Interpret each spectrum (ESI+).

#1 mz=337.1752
96.0814 91 C6H10N+
122.0604 129 C7H8NO+
132.1019 91 C6H14NO2+
148.1122 338 C10H14N+
242.1174 129 C15H16NO2+ (C2H9NO3 lost)
287.1396 125 C16H19N2O3+ (CH6O2 lost)
291.1698 163
302.1385 110 C17H20NO4+ (H2O + NH3 lost)
305.1130 107
305.1501 109 C16H21N2O4+ (CH4O lost)
309.1808 134 C16H25N2O4+ (CO lost)
319.1247 165
319.1652 82 C17H23N2O4+ (H2O lost)
337.1764 999 C17H25N2O5+ precursor
Identity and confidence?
The ion is C17H25N2O5+. This scan alone may not settle the call. RT = 177 s

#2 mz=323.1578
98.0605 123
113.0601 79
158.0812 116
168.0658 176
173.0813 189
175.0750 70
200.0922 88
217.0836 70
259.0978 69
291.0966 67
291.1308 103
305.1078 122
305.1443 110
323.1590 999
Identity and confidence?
Tentative formulas, best first: C14H24N2NaO5+ (61% of fragment height). Low-mass fragments fit 113.0601 C6H9O2+, 98.0605 C5H8NO+. RT = 180 s

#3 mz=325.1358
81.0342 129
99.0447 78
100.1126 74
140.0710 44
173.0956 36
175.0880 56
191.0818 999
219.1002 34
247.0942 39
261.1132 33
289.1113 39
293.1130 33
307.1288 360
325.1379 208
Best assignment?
Probably not a sample metabolite as such: calcium adduct ion, CaC10H27N3O4S+. RT = 181 s

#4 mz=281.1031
87.0447 731 C4H7O2+
89.0603 527 C4H9O2+
103.0394 999 C4H7O3+
117.0550 676 C5H9O3+
161.0961 356 C11H13O+
175.0753 440 C11H11O2+
175.1114 419
189.0905 410
203.0695 347
245.1169 356
263.0527 355
263.0881 390
263.1248 462
281.1023 708 C14H17O6+ precursor
What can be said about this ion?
Best ion formula, uncertain: C14H17O6+. This scan alone may not settle the call. RT = 181 s

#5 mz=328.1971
89.0603 273 C4H9O2+ (piece *CCOCCO)
117.0550 999 C5H9O3+
133.0862 158 C6H13O3+ (piece *CCOCCOCCO)
161.0810 74 C7H13O4+
177.1124 45 C8H17O4+ (piece *CCOCCOCCOCCO)
242.1388 43 C12H20NO4+ (CH10O4 lost)
311.1706 133 C13H27O8+ (NH3 lost)
Best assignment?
Likely COC(=O)COCCOCCOCCOCCOCCO (C13H26O8, [M+NH4]+). Likely class: Carboxylic acids and derivatives. RT = 182 s.
Structure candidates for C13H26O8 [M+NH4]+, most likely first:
  COC(=O)COCCOCCOCCOCCOCCO, p=0.73
  not listed, p=0.27

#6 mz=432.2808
87.0447 62 C4H7O2+
89.0603 999 C4H9O2+ (piece *CCOCCO)
133.0861 682 C6H13O3+ (piece *CCOCCOCCO)
177.1123 179 C8H17O4+ (piece *CCOCCOCCOCCO)
221.1382 35
415.2540 170 C18H39O10+ (NH3 lost)
Which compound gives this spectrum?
Likely Nonaethylene glycol, OCCOCCOCCOCCOCCOCCOCCOCCOCCO (C18H38O10, [M+NH4]+). Likely class: Organooxygen compounds. RT = 182 s.
Structure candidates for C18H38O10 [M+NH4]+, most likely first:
  Nonaethylene glycol, OCCOCCOCCOCCOCCOCCOCCOCCOCCO, p=0.88
  not listed, p=0.12

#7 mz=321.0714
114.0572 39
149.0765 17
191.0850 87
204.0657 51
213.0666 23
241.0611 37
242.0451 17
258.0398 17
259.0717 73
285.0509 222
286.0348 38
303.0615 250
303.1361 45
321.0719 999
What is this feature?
Neutral losses: H2O to 303.0615, H2O + NH3 to 286.0348, 2 H2O to 285.0509. RT = 182 s

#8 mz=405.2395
100.0399 135 C4H6NO2+
110.0971 34 C7H12N+
128.1074 68 C7H14NO+
133.1014 339 C10H13+
190.1597 51 C13H20N+
208.1697 101 C13H22NO+
288.1967 32 C18H26NO2+
299.0640 29
331.0908 26
343.1615 29
373.1409 36
387.1181 55
387.2291 38 C22H31N2O4+ (H2O lost)
405.2398 999 C22H33N2O5+ precursor
Annotation?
Best ion formula, uncertain: C22H33N2O5+. RT = 183 s

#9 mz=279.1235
125.0839 268
173.0955 385
188.0715 227
191.0697 280
201.0919 219 C13H13O2+ (C2H6O3 lost)
215.1059 294
233.0823 244 C13H13O4+ (C2H6O lost)
233.1183 259 C14H17O3+ (CH2O2 lost)
233.1724 601
244.0968 215
247.1114 265
261.0808 239
261.1200 407
279.1255 999 C15H19O5+ precursor
Identity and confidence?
The ion is C15H19O5+. This scan alone may not settle the call. RT = 183 s

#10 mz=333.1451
109.0655 55 C7H9O+
121.0650 47 C8H9O+
192.1753 82
270.1034 99
272.1167 50
273.1220 61
283.1075 66 C16H15N2O3+ (CH6O2 lost)
291.1458 138
298.1374 57
301.1183 919 C16H17N2O4+ (CH4O lost)
302.1262 56
315.0965 103
315.1328 98
333.1476 999 C17H21N2O5+ precursor
Best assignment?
Best ion formula, uncertain: C17H21N2O5+. The call may need more than this one scan. RT = 183 s

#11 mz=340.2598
96.0813 229 C6H10N+
113.1077 114 C6H13N2+
114.0917 238 C6H12NO+
209.1650 523 C12H21N2O+
226.1914 63 C12H24N3O+
227.1755 216 C12H23N2O2+
322.2491 999 C18H32N3O2+ (H2O lost)
340.2595 851 C18H34N3O3+ precursor
What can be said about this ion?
Likely O=C1CCCCCNC(=O)CCCCCNC(=O)CCCCCN1 (C18H33N3O3, [M+H]+). Likely class: Lactams. RT = 183 s.
Structure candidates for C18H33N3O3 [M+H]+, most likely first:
  O=C1CCCCCNC(=O)CCCCCNC(=O)CCCCCN1, p=0.75
  not listed, p=0.25

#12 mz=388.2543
83.0498 112 C5H7O+
87.0447 999 C4H7O2+
89.0603 424 C4H9O2+
101.0603 474 C5H9O2+
109.0652 70 C7H9O+
127.0756 266 C7H11O2+
131.0706 208 C6H11O3+
133.0862 239 C6H13O3+
171.1016 74 C9H15O3+
175.0974 111 C8H15O4+
289.1078 79
307.1186 78
335.1134 95
353.1237 126
What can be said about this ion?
Likely formula C16H34O9 ([M+NH4]+, ion C16H38NO9+). Likely class: Organooxygen compounds. RT = 184 s.
Structure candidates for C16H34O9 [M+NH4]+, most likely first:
  Octaethylene glycol, OCCOCCOCCOCCOCCOCCOCCOCCO, p=0.30
  COC(COCCOCCOCCOCCOCCOCCO)OC, p=0.15
  not listed, p=0.55

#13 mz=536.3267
87.0447 999 C4H7O2+
89.0603 345 C4H9O2+
95.0498 73 C6H7O+
113.0601 212 C6H9O2+
117.0914 50 C6H13O2+
131.0707 137 C6H11O3+
133.0860 179 C6H13O3+
139.0758 36
157.0863 33
175.0970 34
177.1109 30
219.1226 34
483.2784 41
Annotation?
Likely formula C22H46O13 ([M+NH4]+, ion C22H50NO13+). Likely class: Organooxygen compounds. RT = 185 s

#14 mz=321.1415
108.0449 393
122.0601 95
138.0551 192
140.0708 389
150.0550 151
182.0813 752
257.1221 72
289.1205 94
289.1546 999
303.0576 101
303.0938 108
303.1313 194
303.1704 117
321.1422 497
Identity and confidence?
Neutral losses: H2O to 303.1313. Low-mass fragments fit 108.0449 C6H6NO+. RT = 187 s

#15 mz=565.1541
295.0608 514 C17H11O5+
307.0620 327 C18H11O5+
325.0711 704 C18H13O6+
337.0704 412 C19H13O6+
349.0712 429
361.0715 303
379.0817 816
391.0811 752
409.0919 999
427.1039 743 C22H19O9+
481.1096 322
499.1226 211
511.1254 444 C26H23O11+ (3 H2O lost)
529.1357 248 C26H25O12+ (2 H2O lost)
What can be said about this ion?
The ion is C26H29O14+. Likely class: Flavonoids. RT = 188 s

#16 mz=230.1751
112.1125 303 C7H14N+
130.1229 357 C7H16NO+ (piece *N1CCCCC1CCO)
174.1127 999 C8H16NO3+ (piece *OC(=O)N1CCCCC1CCO)
230.1752 339 C12H24NO3+ precursor
Identity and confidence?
Likely Icaridin, CCC(C)OC(=O)N1CCCCC1CCO (C12H23NO3, [M+H]+). Likely class: Piperidines. RT = 188 s.
Structure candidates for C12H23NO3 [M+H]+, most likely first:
  Icaridin, CCC(C)OC(=O)N1CCCCC1CCO, p=0.81
  not listed, p=0.19

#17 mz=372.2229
87.0447 40
89.0603 396 C4H9O2+ (piece *CCOCCO)
117.0550 999 C5H9O3+
133.0861 292 C6H13O3+ (piece *CCOCCOCCO)
161.0810 85 C7H13O4+
177.1123 54 C8H17O4+ (piece *CCOCCOCCOCCO)
355.1955 101
Best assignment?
Likely COC(=O)COCCOCCOCCOCCOCCOCCO (C15H30O9, [M+NH4]+). Likely class: Carboxylic acids and derivatives. RT = 189 s.
Structure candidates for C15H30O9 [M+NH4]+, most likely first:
  COC(=O)COCCOCCOCCOCCOCCOCCO, p=0.73
  O=C(O)CCOCCOCCOCCOCCOCCOCCO, p=0.05
  not listed, p=0.22

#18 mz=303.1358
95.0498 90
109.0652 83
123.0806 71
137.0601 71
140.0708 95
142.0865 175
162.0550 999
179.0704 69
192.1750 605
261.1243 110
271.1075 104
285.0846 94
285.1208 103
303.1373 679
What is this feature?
Low-mass fragments fit 109.0652 C7H9O+, 95.0498 C6H7O+. RT = 190 s

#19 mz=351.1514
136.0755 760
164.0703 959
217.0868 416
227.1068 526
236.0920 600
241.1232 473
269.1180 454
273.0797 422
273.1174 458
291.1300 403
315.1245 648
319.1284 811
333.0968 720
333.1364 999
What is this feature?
Likely metal adduct ion. RT = 192 s

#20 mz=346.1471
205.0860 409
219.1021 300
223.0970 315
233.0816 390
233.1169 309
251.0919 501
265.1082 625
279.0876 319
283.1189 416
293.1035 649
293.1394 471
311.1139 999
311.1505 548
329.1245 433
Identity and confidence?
No confident match or formula. RT = 194 s

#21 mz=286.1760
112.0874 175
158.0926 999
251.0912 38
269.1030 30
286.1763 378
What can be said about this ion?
Tentative formulas, best first: C13H24N3O4+ (78% of fragment height). Low-mass fragments fit 158.0926 C6H12N3O2+, 112.0874 C5H10N3+. RT = 194 s

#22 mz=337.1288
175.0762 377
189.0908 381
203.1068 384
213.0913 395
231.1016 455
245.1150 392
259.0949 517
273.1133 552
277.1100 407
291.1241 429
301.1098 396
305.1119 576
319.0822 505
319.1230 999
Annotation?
Neutral losses: 2 H2O to 301.1098, CH2O2 to 291.1241, CH2O2 + H2O to 273.1133, C6H10O5 to 175.0762. RT = 195 s

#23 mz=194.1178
107.0496 50 C7H7O+ (C4H9NO lost)
134.0604 27 C8H8NO+ (C3H8O lost)
135.0443 411 C8H7O2+ (C3H9N lost)
138.0553 14
148.0754 16
166.0860 18 C9H12NO2+ (C2H4 lost)
170.0447 12
176.0711 23
194.1171 999 C11H16NO2+ precursor
Best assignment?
The ion is C11H16NO2+. This scan alone may not settle the call. RT = 196 s

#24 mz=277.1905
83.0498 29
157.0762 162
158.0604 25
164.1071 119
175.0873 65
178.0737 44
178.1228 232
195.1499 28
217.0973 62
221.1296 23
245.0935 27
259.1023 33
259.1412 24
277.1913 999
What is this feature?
Probably not a sample metabolite as such: calcium adduct ion, CaC10H29N4O2+. RT = 198 s

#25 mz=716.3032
84.0452 303 C4H6NO+
122.0606 273 C7H8NO+
144.0658 999 C6H10NO3+
150.0552 573 C8H8NO2+
161.0925 155 C6H13N2O3+
182.0815 850 C9H12NO3+
195.0766 102 C9H11N2O3+
209.0918 118 C8H11N5O2+•
210.0765 297 C10H12NO4+
227.1034 180 C10H15N2O4+
255.0971 297
269.1139 405 C12H17N2O5+
353.1351 103
624.2482 131 C24H40N4O15+•
What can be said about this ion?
Best ion formula, uncertain: C30H46N5O15+. RT = 199 s

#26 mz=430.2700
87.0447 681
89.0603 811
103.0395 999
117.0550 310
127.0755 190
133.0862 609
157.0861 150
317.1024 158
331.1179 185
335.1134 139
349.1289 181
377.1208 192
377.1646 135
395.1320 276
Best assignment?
Low-mass fragments fit 117.0550 C5H9O3+, 103.0395 C4H7O3+, 89.0603 C4H9O2+, 87.0447 C4H7O2+. RT = 199 s

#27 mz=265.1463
145.1015 229 C11H13+
159.0806 325 C11H11O+
173.0963 290 C12H13O+ (C3H8O3 lost)
177.0910 347 C11H13O2+ (C4H8O2 lost)
201.1279 288 C14H17O+ (CH2O2 + H2O lost)
205.0446 330
205.0854 446
205.1218 230
219.1022 363 C13H15O3+ (C2H6O lost)
219.1369 271
229.1227 206 C15H17O2+ (2 H2O lost)
247.0954 335
247.1329 639 C15H19O3+ (H2O lost)
265.1443 999 C15H21O4+ precursor
Annotation?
Best ion formula, uncertain: C15H21O4+. RT = 200 s

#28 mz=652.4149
87.0447 180 C4H7O2+
89.0603 999 C4H9O2+ (piece *CCOCCO)
128.1443 32
131.0707 72 C6H11O3+
133.0862 669 C6H13O3+ (piece *CCOCCOCCO)
177.1126 162 C8H17O4+ (piece *CCOCCOCCOCCO)
188.1648 32
284.7025 32
412.0154 30
479.8449 30
642.4910 31
What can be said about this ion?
Likely HO-PEG14-OH, OCCOCCOCCOCCOCCOCCOCCOCCOCCOCCOCCOCCOCCOCCO (C28H58O15, [M+NH4]+). Likely class: Organooxygen compounds. RT = 200 s.
Structure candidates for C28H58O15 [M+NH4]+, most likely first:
  HO-PEG14-OH, OCCOCCOCCOCCOCCOCCOCCOCCOCCOCCOCCOCCOCCOCCO, p=0.85
  not listed, p=0.15

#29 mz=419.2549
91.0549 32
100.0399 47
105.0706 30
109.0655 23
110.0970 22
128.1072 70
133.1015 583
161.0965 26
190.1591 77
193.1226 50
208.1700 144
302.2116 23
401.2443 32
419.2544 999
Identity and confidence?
Tentative formulas, best first: C23H35N2O5+ (87% of fragment height). Top candidate: [M+H]+ of C23H34N2O5. Assuming C23H35N2O5+: fragment formulas: 401.2443 C23H33N2O4+, 208.1700 C13H22NO+, 193.1226 C12H17O2+, 190.1591 C13H20N+, 161.0965 C11H13O+, 133.1015 C10H13+, 128.1072 C7H14NO+, 105.0706 C8H9+, 100.0399 C4H6NO2+, 91.0549 C7H7+. RT = 201 s

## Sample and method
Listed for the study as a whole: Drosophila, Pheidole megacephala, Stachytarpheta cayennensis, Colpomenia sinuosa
Acquired on: Q Exactive
Preparation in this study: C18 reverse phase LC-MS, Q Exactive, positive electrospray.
Run details: method: C18 reverse phase, positive mode, Q Exactive; latitude and longitude as deposited: 21.64 N, 158.06 W; material: seawater dissolved organic matter; extract: methanol (100%)
Title: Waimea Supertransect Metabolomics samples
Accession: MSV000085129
